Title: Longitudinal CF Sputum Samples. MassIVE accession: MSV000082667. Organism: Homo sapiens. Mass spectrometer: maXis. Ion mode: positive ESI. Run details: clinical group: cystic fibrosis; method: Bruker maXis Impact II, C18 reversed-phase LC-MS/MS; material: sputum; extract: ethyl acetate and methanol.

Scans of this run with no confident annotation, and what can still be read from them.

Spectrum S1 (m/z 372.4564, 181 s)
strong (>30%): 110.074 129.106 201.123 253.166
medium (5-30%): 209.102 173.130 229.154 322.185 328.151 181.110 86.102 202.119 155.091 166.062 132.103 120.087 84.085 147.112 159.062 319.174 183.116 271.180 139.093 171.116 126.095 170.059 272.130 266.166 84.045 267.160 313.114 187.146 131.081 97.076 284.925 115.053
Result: Small ions: 171.116 C13H15+, 132.103 C6H14NO2+, 97.076 C5H9N2+, 84.045 C4H6NO+.

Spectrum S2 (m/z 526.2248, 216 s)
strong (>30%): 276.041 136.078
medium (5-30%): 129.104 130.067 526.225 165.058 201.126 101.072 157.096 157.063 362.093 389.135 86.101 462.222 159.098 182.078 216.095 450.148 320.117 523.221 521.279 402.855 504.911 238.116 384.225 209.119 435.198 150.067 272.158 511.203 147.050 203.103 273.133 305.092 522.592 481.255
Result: C26H32N5O7+; most likely C26H31N5O7 as [M+H]+. No structure assigned. This scan alone may not settle the call.
Structure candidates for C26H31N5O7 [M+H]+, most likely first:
  CC(O)C(NC(=O)CN)C(=O)NC(Cc1c[nH]c2ccccc12)C(=O)NC(Cc1ccc(O)cc1)C(=O)O (in silico): 0.12
  other: 0.88
Assigned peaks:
  m/z 526.225 C26H32N5O7+ (precursor)
  m/z 320.117 C10H18N5O7+
  m/z 272.158 C12H22N3O4+
  m/z 203.103 C8H15N2O4+
  m/z 201.126 C14H17O+
  m/z 157.063 C11H9O+

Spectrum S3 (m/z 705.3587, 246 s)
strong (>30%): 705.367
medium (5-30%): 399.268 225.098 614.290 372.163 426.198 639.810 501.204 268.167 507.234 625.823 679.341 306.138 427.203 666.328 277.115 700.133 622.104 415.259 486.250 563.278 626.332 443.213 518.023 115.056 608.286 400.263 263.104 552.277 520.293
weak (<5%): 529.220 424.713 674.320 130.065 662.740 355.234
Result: Precursor loses CH5N to 674.320. Small ions: 130.065 C9H8N+. Possible markers: 130.065 (indole methylene).

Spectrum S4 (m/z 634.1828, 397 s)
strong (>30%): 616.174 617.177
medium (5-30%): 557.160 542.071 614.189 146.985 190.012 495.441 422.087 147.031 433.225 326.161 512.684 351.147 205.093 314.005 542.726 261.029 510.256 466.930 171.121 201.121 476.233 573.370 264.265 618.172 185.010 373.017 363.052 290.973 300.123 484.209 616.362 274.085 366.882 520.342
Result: Precursor loses H2O to 616.174. Formula candidates: C32H32N3O9S+, score 0.10; C35H33KNO8+, score 0.08.

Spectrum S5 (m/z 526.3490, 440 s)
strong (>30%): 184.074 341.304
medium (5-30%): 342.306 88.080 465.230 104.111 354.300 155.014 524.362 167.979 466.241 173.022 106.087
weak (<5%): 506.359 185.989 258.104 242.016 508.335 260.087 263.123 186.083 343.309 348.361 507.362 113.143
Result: Formula candidates: C25H53NO8P+, score 0.73. If right, neutral C25H52NO8P, [M+H]+. If C25H53NO8P+: fragment formulas: 354.300 C21H40NO3+, 341.304 C21H41O3+, 106.087 C4H12NO2+.

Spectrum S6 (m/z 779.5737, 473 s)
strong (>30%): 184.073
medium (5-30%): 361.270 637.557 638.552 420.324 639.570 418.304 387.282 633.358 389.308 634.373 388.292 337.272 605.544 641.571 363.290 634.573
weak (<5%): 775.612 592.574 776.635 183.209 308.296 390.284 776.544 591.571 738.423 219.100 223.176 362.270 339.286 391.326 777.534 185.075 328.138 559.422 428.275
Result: Ion formula probably C45H81NO7P+. What was isolated is the M+1 isotope of that ion.

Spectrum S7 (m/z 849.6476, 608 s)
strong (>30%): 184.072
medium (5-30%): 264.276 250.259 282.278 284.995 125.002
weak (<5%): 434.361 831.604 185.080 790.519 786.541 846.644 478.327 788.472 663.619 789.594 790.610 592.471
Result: Likely the lipid SM 44:6;O3 (C49H89N2O7P, [M+H]+).
Assigned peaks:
  m/z 478.327 C24H49NO6P+
  m/z 434.361 C27H48NO3+
  m/z 282.278 C18H36NO+
  m/z 185.080 C9H13O4+

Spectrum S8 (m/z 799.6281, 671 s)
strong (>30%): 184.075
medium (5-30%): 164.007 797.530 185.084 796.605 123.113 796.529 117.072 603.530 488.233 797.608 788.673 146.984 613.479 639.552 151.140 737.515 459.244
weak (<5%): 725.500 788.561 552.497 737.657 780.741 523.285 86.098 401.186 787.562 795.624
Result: Ion formula probably C45H88N2O7P+.
Assigned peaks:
  m/z 552.497 C34H66NO4+
  m/z 146.984 C4H4O4P+

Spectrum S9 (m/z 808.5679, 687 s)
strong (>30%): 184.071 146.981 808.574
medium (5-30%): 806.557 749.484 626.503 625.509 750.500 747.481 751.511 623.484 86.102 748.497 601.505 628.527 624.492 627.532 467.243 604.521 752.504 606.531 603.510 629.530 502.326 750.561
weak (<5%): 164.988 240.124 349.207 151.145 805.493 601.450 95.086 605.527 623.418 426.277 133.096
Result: C42H83NO11P+; most likely C42H82NO11P as [M+H]+. No structure assigned.
Structure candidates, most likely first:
  CCCCCCCCCCCCCCCC(=O)OCC(COP(=O)([O-])OCC[N+](C)(C)C)OC(=O)CCCCCCCC1OOC(CCCCCCCC)O1 as [M+H]+: 0.48
  CCCCCCCCCCCCCCCC(=O)OCC(COP(=O)(O)OCC[N+](C)(C)C)OC(=O)CCCCCCCC1OOOC1CCCCCCCC as [M]+: 0.04
  other: 0.48
Assigned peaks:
  m/z 808.574 C42H83NO11P+ (precursor)
  m/z 752.504 C38H75NO11P+ loss of C4H8
  m/z 751.511 C39H76O11P+ loss of C3H7N
  m/z 750.561 C40H81NO9P+ loss of C2H2O2
  m/z 628.527 C40H70NO4+ loss of C2H13O7P
  m/z 627.532 C41H71O4+ loss of CH12NO7P
  m/z 623.484 C37H67O7+ loss of C5H16NO4P
  m/z 603.510 C35H72O5P+
  m/z 502.326 C26H49NO6P+
  m/z 240.124 C12H18NO4+
